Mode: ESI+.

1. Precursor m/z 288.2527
58.0657  46 <C3H8N+>; 69.0702  89 <C5H9+>; 73.9794  34; 81.0701  163 <C6H9+>; 83.0857  85 <C6H11+>
90.9766  178; 95.0857  84 <C7H11+>; 97.1012  63 <C7H13+>; 107.0859  59 <C8H11+>; 109.1015  146 <C8H13+>
119.0854  62 <C9H11+>; 121.1014  45 <C9H13+>; 135.1174  48 <C10H15+>; 145.1010  47 <C11H13+>; 146.1390  40
147.1169  79 <C11H15+>; 148.0765  42; 201.1656  43; 235.1328  39; 252.2326  712 <C16H30NO+>
253.1953  59; 270.2425  999 <C16H32NO2+>; 288.2536  533 <precursor>
Assignment: Tentatively the lipid SPB 16:1;O3 (C16H33NO3, [M+H]+). tR 4.1 min.

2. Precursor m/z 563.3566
64.9422  46; 98.9843  79; 109.1015  112 <C8H13+>; 126.0223  79; 133.1015  71 <C10H13+>
140.0686  207; 149.1316  56 <C11H17+>; 162.1115  99; 180.1024  276; 213.1639  71 <C16H21+>
253.1965  82 <C19H25+>; 309.9491  61; 347.1318  58; 411.2899  240 <C27H39O3+>; 412.2940  115
413.3047  318 <C27H41O3+>; 429.3001  130 <C27H41O4+>; 431.3150  332 <C27H43O4+>; 536.6378  63; 545.3457  93 <C32H49O7+>
551.0654  75; 563.3582  999 <precursor>
Assignment: Best ion formula, uncertain: C32H51O8+. tR 4.2 min.

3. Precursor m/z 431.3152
69.0701  272 <C5H9+>; 81.0700  535 <C6H9+>; 93.0699  306 <C7H9+>; 95.0855  515 <C7H11+>; 97.1014  200 <C7H13+>
99.0806  251 <C6H11O+>; 101.0596  456 <C5H9O2+>; 105.0701  228 <C8H9+>; 107.0856  389 <C8H11+>; 109.1012  431 <C8H13+>
119.0854  267 <C9H11+>; 121.1012  325 <C9H13+>; 133.1014  264 <C10H13+>; 135.1169  190 <C10H15+>; 145.1012  347 <C11H13+>
147.1171  342 <C11H15+>; 157.1015  208 <C12H13+>; 159.1171  367 <C12H15+>; 161.1327  300 <C12H17+>; 162.1125  999
173.1326  330 <C13H17+>; 175.1486  220 <C13H19+>; 185.1330  218 <C14H17+>; 199.1487  194 <C15H19+>; 201.1637  195 <C15H21+>
209.1328  225 <C16H17+>; 211.1484  301 <C16H19+>; 251.1801  188; 253.1943  479 <C19H25+>; 255.2109  742 <C19H27+>
271.2055  343 <C19H27O+>; 273.2215  194 <C19H29O+>; 293.2104  368 <C18H29O3+>; 395.2957  820 <C27H39O2+>; 413.3057  858 <C27H41O3+>
431.3214  278
Assignment: The ion is C27H43O4+. Class: Steroids and steroid derivatives. tR 4.2 min.

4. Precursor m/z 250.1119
55.0548  14; 69.0702  120 <C5H9+>; 95.0856  15; 134.0462  17; 136.0982  16
182.0496  999 <C6H8N5S+>; 183.0511  24; 194.0497  178 <C7H8N5S+>; 250.1117  510 <precursor>
Assignment: Tentatively N-(3-methylbut-2-enyl)-2-methylsulfanyl-7H-purin-6-amine, CSc1nc(NCC=C(C)C)c2[nH]cnc2n1 (C11H15N5S, [M+H]+). tR 4.2 min.
Candidates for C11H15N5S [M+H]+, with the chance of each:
N-(3-methylbut-2-enyl)-2-methylsulfanyl-7H-purin-6-amine, CSc1nc(NCC=C(C)C)c2[nH]cnc2n1, p=62%
something else, p=38%

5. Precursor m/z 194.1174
58.0656  155 <C3H8N+>; 89.0599  28; 107.0490  23 <C7H7O+>; 133.1008  5; 135.0441  524 <C8H7O2+>
136.0477  16; 194.1177  999 <precursor>
Assignment: Tentatively (4-carboxyphenyl)methyl-trimethylazanium, C[N+](C)(C)Cc1ccc(C(=O)O)cc1 (C11H16NO2, [M]+). tR 4.2 min.
Candidates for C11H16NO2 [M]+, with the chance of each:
(4-carboxyphenyl)methyl-trimethylazanium, C[N+](C)(C)Cc1ccc(C(=O)O)cc1, p=58%
(3-carboxyphenyl)methyl-trimethylazanium, C[N+](C)(C)Cc1cccc(C(=O)O)c1, p=6%
something else, p=36%

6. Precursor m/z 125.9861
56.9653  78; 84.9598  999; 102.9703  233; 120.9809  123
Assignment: Probably not a sample metabolite as such: calcium adduct ion, CaC3H4NO2+. tR 4.2 min.

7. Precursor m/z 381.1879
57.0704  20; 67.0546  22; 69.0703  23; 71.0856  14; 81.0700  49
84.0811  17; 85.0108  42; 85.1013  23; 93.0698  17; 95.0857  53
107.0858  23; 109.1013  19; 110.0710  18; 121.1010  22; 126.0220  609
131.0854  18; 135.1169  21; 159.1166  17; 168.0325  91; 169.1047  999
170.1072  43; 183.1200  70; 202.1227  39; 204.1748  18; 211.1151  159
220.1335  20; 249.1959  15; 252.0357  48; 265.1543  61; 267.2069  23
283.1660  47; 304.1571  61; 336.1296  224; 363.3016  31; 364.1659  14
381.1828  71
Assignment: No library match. Ranked ion formulas (unconfirmed): C16H33N2O4S2+ (score 0.26, explains 90%). Mass differences fit C2H7N to 336.1296. Small ions: 95.0857 C7H11+. tR 4.2 min.

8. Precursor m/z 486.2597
81.0699  11; 95.0855  13; 107.0852  11; 108.0806  29; 122.0965  20
124.0758  13; 126.0912  22; 148.0755  10; 150.0916  25; 152.0707  264 <C8H10NO2+>
166.0864  97 <C9H12NO2+>; 168.1021  233 <C9H14NO2+>; 169.1050  11; 180.1020  999 <C10H14NO2+>; 181.1055  56
194.0813  500 <C10H12NO3+>; 195.0846  25; 275.1752  25; 293.1854  120 <C16H25N2O3+>; 305.1854  60 <C17H25N2O3+>
353.2497  10; 359.1601  18; 360.1649  48; 486.2567  21 <precursor>
Assignment: Ion C26H36N3O6+, likely [M+H]+ of C26H35N3O6; structure open. tR 4.2 min.
Candidates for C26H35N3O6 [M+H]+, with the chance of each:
CCC1C(=O)NC(Cc2[nH]c(Cc3[nH]c(C=O)c(C)c3CCC(=O)O)c(CCC(=O)O)c2C)C1C (in silico), p=12%
something else, p=88%

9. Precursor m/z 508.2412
79.0545  17; 83.0491  16; 93.0699  16; 107.0855  26 <C8H11+>; 109.1013  29 <C8H13+>
117.0686  14; 119.0853  21; 121.1013  23; 123.1168  17; 133.1010  15
135.1169  18; 145.1008  19; 147.1170  21; 148.0734  285 <C7H11NNaO+>; 157.1016  14
159.1168  27 <C12H15+>; 180.1020  68 <C10H14NO2+>; 184.0735  20; 185.1324  16; 190.0849  37 <C9H13NNaO2+>
202.0839  613 <C10H13NNaO2+>; 203.0874  47; 206.0801  15; 235.9181  16; 315.1673  536 <C16H24N2NaO3+>
316.1711  28; 327.1671  92 <C17H24N2NaO3+>; 355.2610  14; 356.2659  56; 357.2681  14
372.2626  14; 374.2765  18; 411.2500  209; 429.2594  110; 463.2383  16
508.2415  999 <precursor>
Assignment: Ion C26H35N3NaO6+, likely [M+Na]+ of C26H35N3O6; structure open. Another ion of the same compound would help confirm this. tR 4.2 min.

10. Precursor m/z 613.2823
85.0648  22; 107.0855  36; 109.1013  26; 126.0220  365 <C2H8NO3S+>; 145.1010  26
147.1165  29; 157.1015  24; 159.1170  58 <C12H15+>; 161.1326  22; 180.1020  653 <C10H14NO2+>
181.1054  305; 182.1079  42; 185.1325  27; 199.1480  73 <C15H19+>; 208.0640  138 <C7H14NO4S+>
209.1326  156; 211.1485  41 <C16H19+>; 213.1641  71 <C16H21+>; 225.1646  33; 227.1432  132 <C16H19O+>
227.1781  47; 241.1589  23; 241.1951  55 <C18H25+>; 295.2418  29; 304.1734  27
319.2418  216; 320.2449  37; 337.2524  465; 338.2560  63; 462.2675  999 <C22H40NO9+>
463.2709  146; 480.2783  284 <C22H42NO10+>; 481.2798  39; 498.2885  151; 499.2924  26
516.2983  46 <C26H46NO7S+>
Assignment: Tentatively 3-Sulfocholyltaurine, CC(CCC(=O)NCCS(=O)(=O)O)C1CCC2C3C(O)CC4CC(OS(=O)(=O)O)CCC4(C)C3CC(O)C12C or a related isomer (C26H45NO10S2, [M+NH4]+). Class: Steroids and steroid derivatives. tR 4.2 min.
Candidates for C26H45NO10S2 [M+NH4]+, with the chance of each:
3-Sulfocholyltaurine, CC(CCC(=O)NCCS(=O)(=O)O)C1CCC2C3C(O)CC4CC(OS(=O)(=O)O)CCC4(C)C3CC(O)C12C, p=13%
CC(CCC(=O)NCCS(=O)(=O)O)C1CCC2C3C(OS(=O)(=O)O)CC4CC(O)CCC4(C)C3CC(O)C12C, p=6%
CC(CCC(=O)NCCS(=O)(=O)O)C1CCC2C3C(OS(=O)(=O)O)C(O)C4CC(O)CCC4(C)C3CCC12C, p=4%
something else, p=77%

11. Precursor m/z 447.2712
55.0547  27 <C4H7+>; 67.0544  24 <C5H7+>; 81.0700  75 <C6H9+>; 93.0698  56 <C7H9+>; 95.0853  91 <C7H11+>
99.0804  29 <C6H11O+>; 101.0595  86 <C5H9O2+>; 105.0697  52 <C8H9+>; 107.0852  65 <C8H11+>; 109.1010  61 <C8H13+>
121.1010  72 <C9H13+>; 133.1010  52 <C10H13+>; 135.1170  45 <C10H15+>; 145.1008  65 <C11H13+>; 147.1169  97 <C11H15+>
151.1118  52 <C10H15O+>; 157.1007  24 <C12H13+>; 159.1167  70 <C12H15+>; 161.1318  23 <C12H17+>; 171.1169  58 <C13H15+>
173.1319  57 <C13H17+>; 185.1320  62 <C14H17+>; 199.1483  25 <C15H19+>; 211.1480  30 <C16H19+>; 251.1788  29
253.1956  113; 255.2120  47 <C19H27+>; 269.1895  76; 271.2041  98 <C17H28NaO+>; 283.2414  24
287.1988  28 <C17H28NaO2+>; 293.2097  32; 393.2775  85; 411.2893  169; 429.3030  107
447.2708  999 <precursor>
Assignment: Ion C24H40NaO6+, likely [M+Na]+ of C24H40O6; structure open. Class: Steroids and steroid derivatives. tR 4.2 min.

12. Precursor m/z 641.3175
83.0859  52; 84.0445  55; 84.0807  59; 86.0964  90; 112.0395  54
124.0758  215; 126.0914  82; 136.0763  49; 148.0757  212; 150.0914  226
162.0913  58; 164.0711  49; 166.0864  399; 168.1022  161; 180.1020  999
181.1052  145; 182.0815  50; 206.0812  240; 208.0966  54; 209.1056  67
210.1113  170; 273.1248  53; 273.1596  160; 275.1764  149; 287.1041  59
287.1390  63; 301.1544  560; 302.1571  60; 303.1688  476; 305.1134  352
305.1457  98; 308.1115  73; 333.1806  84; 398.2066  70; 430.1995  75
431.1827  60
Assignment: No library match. No confident formula. Small ions: 112.0395 C5H6NO2+, 86.0964 C5H12N+, 84.0807 C5H10N+, 84.0445 C4H6NO+, 83.0859 C6H11+. tR 4.2 min.

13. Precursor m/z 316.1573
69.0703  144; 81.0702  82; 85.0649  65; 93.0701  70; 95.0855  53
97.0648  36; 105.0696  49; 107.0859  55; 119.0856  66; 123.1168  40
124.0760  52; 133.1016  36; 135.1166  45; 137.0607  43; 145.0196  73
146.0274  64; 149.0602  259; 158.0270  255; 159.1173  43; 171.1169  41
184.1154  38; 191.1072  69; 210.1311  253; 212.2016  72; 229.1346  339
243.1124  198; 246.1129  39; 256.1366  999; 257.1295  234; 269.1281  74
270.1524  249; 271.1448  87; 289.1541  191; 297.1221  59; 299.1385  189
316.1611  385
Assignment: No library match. No confident formula. Mass differences fit CH2O2 to 270.1524, C2H4O2 to 256.1366. Small ions: 124.0760 C7H10NO+, 119.0856 C9H11+, 107.0859 C8H11+, 95.0855 C7H11+, 93.0701 C7H9+, 81.0702 C6H9+, 69.0703 C5H9+. tR 4.2 min.

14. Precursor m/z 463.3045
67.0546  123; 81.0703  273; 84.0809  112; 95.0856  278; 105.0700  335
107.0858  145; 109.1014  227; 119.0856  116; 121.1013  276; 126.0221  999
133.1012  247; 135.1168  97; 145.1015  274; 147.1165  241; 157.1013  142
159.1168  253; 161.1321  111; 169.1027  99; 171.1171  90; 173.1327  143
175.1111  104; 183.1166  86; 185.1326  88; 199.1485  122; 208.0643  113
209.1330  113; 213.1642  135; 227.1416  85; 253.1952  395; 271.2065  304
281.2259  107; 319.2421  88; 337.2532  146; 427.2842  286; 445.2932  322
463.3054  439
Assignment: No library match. No confident formula. Mass differences fit H2O to 445.2932, 2 H2O to 427.2842. Small ions: 173.1327 C13H17+, 171.1171 C13H15+, 161.1321 C12H17+, 159.1168 C12H15+, 157.1013 C12H13+, 147.1165 C11H15+, 145.1015 C11H13+, 135.1168 C10H15+, 133.1012 C10H13+, 121.1013 C9H13+, 119.0856 C9H11+, 109.1014 C8H13+, 107.0858 C8H11+, 105.0700 C8H9+, 95.0856 C7H11+, 84.0809 C5H10N+, 81.0703 C6H9+, 67.0546 C5H7+. tR 4.2 min.

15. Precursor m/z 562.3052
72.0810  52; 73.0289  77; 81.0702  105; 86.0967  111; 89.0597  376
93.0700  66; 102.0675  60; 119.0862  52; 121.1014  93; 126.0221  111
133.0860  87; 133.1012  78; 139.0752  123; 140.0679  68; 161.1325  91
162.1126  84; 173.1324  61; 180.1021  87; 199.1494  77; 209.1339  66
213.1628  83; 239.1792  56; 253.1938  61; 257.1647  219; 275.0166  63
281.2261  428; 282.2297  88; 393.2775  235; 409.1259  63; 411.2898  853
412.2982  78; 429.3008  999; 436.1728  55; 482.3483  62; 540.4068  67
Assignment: Best ion formula, uncertain: C27H48NO9S+. A better scan would help confirm this. tR 4.2 min.

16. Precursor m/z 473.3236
69.0704  31 <C5H9+>; 79.0544  41 <C6H7+>; 81.0700  52 <C6H9+>; 85.0287  34 <C4H5O2+>; 93.0701  106 <C7H9+>
95.0491  33 <C6H7O+>; 95.0854  66 <C7H11+>; 105.0702  62 <C8H9+>; 107.0855  146 <C8H11+>; 109.1014  139 <C8H13+>
114.0659  38; 119.0856  67 <C9H11+>; 121.1014  152 <C9H13+>; 123.0801  36 <C8H11O+>; 123.1169  34 <C9H15+>
125.0961  67 <C8H13O+>; 133.1011  48 <C10H13+>; 135.1168  59 <C10H15+>; 145.1005  82 <C11H13+>; 147.1171  54 <C11H15+>
149.0964  44 <C10H13O+>; 151.1110  33 <C10H15O+>; 157.1004  51 <C12H13+>; 159.1169  64 <C12H15+>; 161.1332  43 <C12H17+>
163.1482  42 <C12H19+>; 175.1485  30 <C13H19+>; 180.1019  246; 347.1634  34; 381.3743  31
409.7138  30; 442.7096  31; 473.3247  999 <precursor>
Assignment: Ion C27H46NaO5+, likely [M+Na]+ of C27H46O5; structure open. A better scan would help confirm this. tR 4.2 min.
